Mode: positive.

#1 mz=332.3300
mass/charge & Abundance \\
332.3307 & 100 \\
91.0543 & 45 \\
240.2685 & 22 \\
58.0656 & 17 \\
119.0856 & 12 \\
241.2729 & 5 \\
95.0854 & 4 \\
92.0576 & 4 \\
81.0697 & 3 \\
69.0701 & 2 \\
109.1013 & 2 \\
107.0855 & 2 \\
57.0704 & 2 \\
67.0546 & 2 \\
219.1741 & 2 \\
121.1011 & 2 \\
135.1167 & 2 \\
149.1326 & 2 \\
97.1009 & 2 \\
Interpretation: [M]+ of C23H42N; probably Benzyl-dimethyl-tetradecylammonium, CCCCCCCCCCCCCC[N+](C)(C)Cc1ccccc1 or a near isomer. Likely class: Benzene and substituted derivatives. RT 5.4 min.
Candidates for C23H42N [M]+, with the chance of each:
  Benzyl-dimethyl-tetradecylammonium, CCCCCCCCCCCCCC[N+](C)(C)Cc1ccccc1: 0.78
  something else: 0.22

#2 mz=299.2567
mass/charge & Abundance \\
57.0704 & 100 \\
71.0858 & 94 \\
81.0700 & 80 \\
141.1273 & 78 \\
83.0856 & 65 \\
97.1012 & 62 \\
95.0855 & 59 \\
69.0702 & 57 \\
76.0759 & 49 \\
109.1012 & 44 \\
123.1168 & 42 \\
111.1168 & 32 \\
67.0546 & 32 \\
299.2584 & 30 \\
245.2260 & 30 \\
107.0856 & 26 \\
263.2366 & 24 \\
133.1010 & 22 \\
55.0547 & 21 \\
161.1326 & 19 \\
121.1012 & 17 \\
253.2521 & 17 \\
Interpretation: Neutral losses: 2 H2O to 263.2366, CH2O2 to 253.2521, 3 H2O to 245.2260. Ion C18H35O3+, likely [M+H]+ of C18H34O3; structure open. Likely class: Fatty Acyls. RT 5.5 min.
Candidates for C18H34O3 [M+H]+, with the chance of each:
  9-Oxooctadecanoic acid, CCCCCCCCCC(=O)CCCCCCCC(=O)O: 0.46
  10-Oxooctadecanoic acid, CCCCCCCCC(=O)CCCCCCCCC(=O)O: 0.05
  FA 18:1+1O, CCCCCCCCC1OC1CCCCCCCC(=O)O: 0.04
  something else: 0.45

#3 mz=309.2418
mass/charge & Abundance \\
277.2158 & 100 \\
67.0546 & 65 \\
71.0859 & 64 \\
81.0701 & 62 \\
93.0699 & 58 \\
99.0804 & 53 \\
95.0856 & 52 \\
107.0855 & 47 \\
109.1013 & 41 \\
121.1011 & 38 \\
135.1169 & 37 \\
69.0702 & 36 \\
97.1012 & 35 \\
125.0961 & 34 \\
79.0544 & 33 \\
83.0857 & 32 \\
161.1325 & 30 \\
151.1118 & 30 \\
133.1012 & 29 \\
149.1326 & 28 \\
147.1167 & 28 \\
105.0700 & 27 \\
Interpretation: Neutral losses: CH4O to 277.2158. Tentatively the lipid FA 18:3;O methyl ester (C19H32O3, [M+H]+). RT 5.3 min.

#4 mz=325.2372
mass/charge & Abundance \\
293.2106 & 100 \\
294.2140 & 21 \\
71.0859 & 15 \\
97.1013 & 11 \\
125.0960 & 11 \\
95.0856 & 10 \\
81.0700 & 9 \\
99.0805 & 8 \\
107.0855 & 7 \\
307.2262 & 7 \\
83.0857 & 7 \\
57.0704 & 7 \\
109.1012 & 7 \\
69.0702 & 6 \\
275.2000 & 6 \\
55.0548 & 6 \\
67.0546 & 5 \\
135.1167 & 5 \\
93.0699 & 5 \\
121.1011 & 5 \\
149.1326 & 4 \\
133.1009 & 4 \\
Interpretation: Neutral losses: CH4O to 293.2106. Tentatively the lipid FA 18:3;O2 methyl ester (C19H32O4, [M+H]+). RT 5.4 min.

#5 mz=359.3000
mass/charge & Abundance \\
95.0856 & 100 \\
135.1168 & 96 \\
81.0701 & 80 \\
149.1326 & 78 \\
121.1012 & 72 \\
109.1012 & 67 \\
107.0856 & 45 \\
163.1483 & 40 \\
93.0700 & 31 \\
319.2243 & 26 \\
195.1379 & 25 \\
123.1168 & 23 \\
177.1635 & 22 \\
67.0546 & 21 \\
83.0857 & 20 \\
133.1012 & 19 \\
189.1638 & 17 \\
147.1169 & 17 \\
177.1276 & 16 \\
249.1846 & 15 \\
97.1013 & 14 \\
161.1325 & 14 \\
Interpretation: Low-mass fragments fit 149.1326 C11H17+, 135.1168 C10H15+, 123.1168 C9H15+, 109.1012 C8H13+, 107.0856 C8H11+, 95.0856 C7H11+, 93.0700 C7H9+, 81.0701 C6H9+. RT 5.3 min.

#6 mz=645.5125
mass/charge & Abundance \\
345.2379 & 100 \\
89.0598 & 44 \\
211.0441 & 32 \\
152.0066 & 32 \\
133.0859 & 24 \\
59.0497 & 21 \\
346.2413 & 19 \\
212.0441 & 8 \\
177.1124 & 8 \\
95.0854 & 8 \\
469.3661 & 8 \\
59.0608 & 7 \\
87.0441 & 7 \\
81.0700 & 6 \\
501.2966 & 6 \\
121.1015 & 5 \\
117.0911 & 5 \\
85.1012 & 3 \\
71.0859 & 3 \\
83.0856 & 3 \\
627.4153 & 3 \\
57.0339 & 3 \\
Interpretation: Low-mass fragments fit 95.0854 C7H11+, 89.0598 C4H9O2+, 87.0441 C4H7O2+, 81.0700 C6H9+, 59.0608 C2H7N2+, 59.0497 C3H7O+. RT 5.4 min.

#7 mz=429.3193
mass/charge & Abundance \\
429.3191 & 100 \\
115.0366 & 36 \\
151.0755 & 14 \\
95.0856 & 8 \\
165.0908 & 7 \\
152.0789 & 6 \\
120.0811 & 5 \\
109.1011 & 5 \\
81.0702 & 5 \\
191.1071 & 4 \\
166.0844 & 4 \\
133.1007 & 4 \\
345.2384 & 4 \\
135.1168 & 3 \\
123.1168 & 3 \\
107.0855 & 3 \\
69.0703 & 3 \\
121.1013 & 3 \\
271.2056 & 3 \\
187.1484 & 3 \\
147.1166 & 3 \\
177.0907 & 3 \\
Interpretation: Low-mass fragments fit 135.1168 C10H15+, 123.1168 C9H15+, 120.0811 C8H10N+, 109.1011 C8H13+, 107.0855 C8H11+, 95.0856 C7H11+, 81.0702 C6H9+, 69.0703 C5H9+. RT 5.4 min.

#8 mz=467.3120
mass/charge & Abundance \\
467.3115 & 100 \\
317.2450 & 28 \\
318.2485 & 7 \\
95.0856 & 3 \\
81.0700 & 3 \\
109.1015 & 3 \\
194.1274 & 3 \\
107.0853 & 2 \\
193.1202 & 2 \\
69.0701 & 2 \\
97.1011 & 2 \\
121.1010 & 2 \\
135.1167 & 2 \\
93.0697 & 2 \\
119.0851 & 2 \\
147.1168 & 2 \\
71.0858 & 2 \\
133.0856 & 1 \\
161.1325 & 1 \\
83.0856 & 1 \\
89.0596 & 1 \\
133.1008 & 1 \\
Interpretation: Tentative composition C30H43O4+. A better scan would help confirm this. RT 5.4 min.

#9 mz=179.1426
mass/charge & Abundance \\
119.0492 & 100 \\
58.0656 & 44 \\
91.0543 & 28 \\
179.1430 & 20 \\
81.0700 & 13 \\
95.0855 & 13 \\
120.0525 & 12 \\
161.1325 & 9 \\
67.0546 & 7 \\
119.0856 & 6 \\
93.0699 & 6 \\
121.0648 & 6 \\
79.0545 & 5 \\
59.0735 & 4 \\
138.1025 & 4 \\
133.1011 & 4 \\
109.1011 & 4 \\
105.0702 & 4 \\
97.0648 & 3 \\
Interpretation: The ion is C12H19O+. RT 5.3 min.

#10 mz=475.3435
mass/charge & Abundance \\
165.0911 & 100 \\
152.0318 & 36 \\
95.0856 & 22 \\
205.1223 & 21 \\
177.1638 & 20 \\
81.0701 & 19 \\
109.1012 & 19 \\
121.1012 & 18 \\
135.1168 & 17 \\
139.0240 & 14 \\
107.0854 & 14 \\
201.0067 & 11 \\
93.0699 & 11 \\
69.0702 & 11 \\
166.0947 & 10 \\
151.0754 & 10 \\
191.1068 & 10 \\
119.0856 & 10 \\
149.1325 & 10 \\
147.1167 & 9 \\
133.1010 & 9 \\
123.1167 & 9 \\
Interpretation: The ion is C29H47O5+. A better scan would help confirm this. RT 5.3 min.

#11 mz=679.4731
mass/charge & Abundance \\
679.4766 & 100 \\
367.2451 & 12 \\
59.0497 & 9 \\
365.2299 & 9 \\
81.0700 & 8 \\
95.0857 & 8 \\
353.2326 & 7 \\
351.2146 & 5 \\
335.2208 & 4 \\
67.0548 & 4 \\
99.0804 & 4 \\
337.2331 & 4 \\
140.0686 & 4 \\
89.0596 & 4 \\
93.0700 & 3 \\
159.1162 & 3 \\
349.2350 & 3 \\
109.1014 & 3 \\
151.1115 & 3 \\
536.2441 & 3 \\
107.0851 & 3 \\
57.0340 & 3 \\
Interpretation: Tentative composition C37H68NaO9+. RT 5.3 min.

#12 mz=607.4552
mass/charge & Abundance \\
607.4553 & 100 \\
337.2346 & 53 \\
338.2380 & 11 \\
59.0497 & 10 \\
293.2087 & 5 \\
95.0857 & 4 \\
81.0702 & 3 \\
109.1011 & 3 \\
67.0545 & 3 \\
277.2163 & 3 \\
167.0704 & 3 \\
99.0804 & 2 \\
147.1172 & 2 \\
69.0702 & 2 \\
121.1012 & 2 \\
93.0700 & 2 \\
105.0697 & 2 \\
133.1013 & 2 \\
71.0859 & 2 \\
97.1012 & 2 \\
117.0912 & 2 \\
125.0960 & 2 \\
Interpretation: Tentative composition C34H64NaO7+. RT 5.4 min.

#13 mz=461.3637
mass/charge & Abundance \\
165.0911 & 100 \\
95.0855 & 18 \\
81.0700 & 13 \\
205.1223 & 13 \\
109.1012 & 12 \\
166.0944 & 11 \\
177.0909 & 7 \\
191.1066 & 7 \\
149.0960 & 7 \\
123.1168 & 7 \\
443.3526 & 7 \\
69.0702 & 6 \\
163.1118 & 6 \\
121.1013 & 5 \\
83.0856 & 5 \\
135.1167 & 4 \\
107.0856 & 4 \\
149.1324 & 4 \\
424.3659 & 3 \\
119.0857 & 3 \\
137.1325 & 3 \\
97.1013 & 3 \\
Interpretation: Tentatively 13'-carboxy-alpha-tocopherol, Cc1c(C)c2c(c(C)c1O)CCC(C)(CCCC(C)CCCC(C)CCCC(C)C(=O)O)O2 or a related isomer (C29H48O4, [M+H]+). RT 5.5 min.
Candidates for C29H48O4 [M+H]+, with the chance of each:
  13'-carboxy-alpha-tocopherol, Cc1c(C)c2c(c(C)c1O)CCC(C)(CCCC(C)CCCC(C)CCCC(C)C(=O)O)O2: 0.53
  something else: 0.47

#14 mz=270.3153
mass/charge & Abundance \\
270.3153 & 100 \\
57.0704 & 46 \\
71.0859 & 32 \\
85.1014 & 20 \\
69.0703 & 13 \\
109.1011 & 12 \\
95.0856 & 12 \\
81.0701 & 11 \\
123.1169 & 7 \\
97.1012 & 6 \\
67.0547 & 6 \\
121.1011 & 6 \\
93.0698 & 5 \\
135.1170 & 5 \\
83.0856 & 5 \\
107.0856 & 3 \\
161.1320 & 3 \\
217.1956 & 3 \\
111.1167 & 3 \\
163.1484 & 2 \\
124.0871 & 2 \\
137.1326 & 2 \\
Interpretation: The ion is C18H40N+. A better scan would help confirm this. RT 5.4 min.
Candidates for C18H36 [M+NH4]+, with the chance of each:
  15-methylheptadec-1-ene, C=CCCCCCCCCCCCCC(C)CC: 0.10
  something else: 0.90

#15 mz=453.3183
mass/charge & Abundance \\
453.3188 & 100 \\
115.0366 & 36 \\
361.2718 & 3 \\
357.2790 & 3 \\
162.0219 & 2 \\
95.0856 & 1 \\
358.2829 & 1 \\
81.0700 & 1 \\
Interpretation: Tentative composition C24H46NaO6+. RT 5.3 min.

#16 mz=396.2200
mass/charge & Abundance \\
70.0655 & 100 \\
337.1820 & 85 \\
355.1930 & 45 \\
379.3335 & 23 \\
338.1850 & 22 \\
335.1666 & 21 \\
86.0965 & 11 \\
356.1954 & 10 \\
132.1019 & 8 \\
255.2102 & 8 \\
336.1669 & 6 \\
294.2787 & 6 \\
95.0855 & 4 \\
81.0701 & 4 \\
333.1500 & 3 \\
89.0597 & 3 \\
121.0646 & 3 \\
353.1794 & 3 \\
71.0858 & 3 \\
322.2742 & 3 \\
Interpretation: Low-mass fragments fit 86.0965 C5H12N+, 70.0655 C4H8N+. Tentative formulas, best first: C21H34NO4S+ (73% of fragment height). The first would be C21H33NO4S as [M+H]+. RT 5.4 min.

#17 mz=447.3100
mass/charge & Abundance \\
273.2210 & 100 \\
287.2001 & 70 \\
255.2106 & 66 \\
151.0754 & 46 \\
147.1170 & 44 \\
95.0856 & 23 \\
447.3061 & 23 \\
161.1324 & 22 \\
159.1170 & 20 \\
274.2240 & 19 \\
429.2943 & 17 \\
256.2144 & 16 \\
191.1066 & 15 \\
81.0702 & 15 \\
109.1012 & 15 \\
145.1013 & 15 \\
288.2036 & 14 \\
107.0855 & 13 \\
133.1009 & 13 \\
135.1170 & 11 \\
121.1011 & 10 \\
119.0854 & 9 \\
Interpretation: Ion C27H43O5+, likely [M+H]+ of C27H42O5; structure open. A better scan would help confirm this. RT 5.3 min.
Candidates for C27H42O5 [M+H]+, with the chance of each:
  CC1COC2(OC3CC4C5CCC6CC(O)CCC6(C)C5CCC4(C)C3C2C)C(O)C1=O: 0.09
  CC1C2C(CC3C4CCC5CC(O)CCC5(C)C4CCC32C)OC12CCC(C(=O)O)CO2 (in silico): 0.06
  something else: 0.85

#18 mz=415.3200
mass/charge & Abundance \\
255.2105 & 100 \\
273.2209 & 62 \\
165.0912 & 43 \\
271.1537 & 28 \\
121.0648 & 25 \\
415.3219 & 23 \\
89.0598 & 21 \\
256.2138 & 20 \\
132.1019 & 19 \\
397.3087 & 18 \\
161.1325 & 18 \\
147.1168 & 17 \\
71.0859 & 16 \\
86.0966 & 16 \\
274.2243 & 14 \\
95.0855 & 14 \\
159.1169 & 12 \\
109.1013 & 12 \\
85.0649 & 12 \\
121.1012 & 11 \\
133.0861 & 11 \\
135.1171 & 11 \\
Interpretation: Neutral losses: H2O to 397.3087. Low-mass fragments fit 161.1325 C12H17+, 159.1169 C12H15+, 147.1168 C11H15+, 109.1013 C8H13+, 95.0855 C7H11+, 89.0598 C4H9O2+, 86.0966 C5H12N+, 71.0859 C5H11+. RT 5.4 min.

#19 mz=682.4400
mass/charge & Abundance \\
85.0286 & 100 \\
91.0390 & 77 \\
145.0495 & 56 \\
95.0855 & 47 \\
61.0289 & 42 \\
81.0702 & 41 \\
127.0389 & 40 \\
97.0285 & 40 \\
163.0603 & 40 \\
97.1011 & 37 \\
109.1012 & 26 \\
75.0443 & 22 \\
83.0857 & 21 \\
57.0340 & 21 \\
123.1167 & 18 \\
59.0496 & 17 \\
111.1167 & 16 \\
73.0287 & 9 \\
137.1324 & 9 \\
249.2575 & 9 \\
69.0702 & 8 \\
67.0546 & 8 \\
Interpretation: Ion C33H64NO13+, likely [M+NH4]+ of C33H60O13; structure open. RT 5.3 min.

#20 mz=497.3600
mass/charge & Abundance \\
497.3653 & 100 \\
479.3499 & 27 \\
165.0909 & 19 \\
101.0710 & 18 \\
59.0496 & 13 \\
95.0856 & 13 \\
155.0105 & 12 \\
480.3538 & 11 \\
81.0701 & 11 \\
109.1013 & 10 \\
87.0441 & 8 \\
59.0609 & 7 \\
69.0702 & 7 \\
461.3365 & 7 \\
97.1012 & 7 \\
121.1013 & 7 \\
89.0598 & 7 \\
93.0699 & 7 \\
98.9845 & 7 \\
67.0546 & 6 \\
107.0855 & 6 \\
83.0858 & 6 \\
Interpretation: Neutral losses: H2O to 479.3499. Low-mass fragments fit 109.1013 C8H13+, 101.0710 C4H9N2O+, 95.0856 C7H11+, 87.0441 C4H7O2+, 81.0701 C6H9+, 69.0702 C5H9+, 59.0609 C2H7N2+, 59.0496 C3H7O+. Tentative formulas, best first: C27H49N2O6+ (90% of fragment height). RT 5.4 min.

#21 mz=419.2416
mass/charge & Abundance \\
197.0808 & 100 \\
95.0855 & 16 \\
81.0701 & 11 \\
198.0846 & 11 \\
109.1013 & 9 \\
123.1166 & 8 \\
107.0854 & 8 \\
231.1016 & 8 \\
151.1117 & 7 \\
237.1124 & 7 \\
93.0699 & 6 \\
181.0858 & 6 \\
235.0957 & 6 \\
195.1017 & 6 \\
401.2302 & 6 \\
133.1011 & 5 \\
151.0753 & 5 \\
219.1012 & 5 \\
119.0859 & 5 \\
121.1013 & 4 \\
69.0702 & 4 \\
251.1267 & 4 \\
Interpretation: Ion C24H35O6+, likely [M+H]+ of C24H34O6; structure open. Likely class: Prenol lipids. RT 5.3 min.
Candidates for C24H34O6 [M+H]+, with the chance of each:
  COC1=C(OC)C(=O)C(CC=C(C)CCC=C(C)CCCC(C)C(=O)O)=C(C)C1=O (in silico): 0.11
  something else: 0.89

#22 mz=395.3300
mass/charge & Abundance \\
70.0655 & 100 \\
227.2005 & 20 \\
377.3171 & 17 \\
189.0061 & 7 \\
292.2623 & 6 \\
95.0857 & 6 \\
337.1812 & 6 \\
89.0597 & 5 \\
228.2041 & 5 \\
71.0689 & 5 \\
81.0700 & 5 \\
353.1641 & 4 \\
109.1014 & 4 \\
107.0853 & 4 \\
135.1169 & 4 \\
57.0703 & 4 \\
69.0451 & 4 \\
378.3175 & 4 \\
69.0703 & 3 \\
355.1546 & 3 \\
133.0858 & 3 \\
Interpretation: Ion C23H43N2O3+, likely [M+H]+ of C23H42N2O3; structure open. Likely class: Carboxylic acids and derivatives. A better scan would help confirm this. RT 5.4 min.

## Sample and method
Organism or sample type: Mus musculus
Mass spectrometer: Q Exactive
Preparation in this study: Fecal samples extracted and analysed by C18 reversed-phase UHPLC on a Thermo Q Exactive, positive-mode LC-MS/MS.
This injection: latitude and longitude as deposited: 42.06 N, 87.67 W; treatment: control (no sleep disruption); method: C18 RP UHPLC, Q Exactive, positive mode; material: feces; medium: regular chow diet; strain: C57BL/6N; time: day 2 of sleep disruption
Data set: ONR MouseStudy
Tags: Sleep Disruption
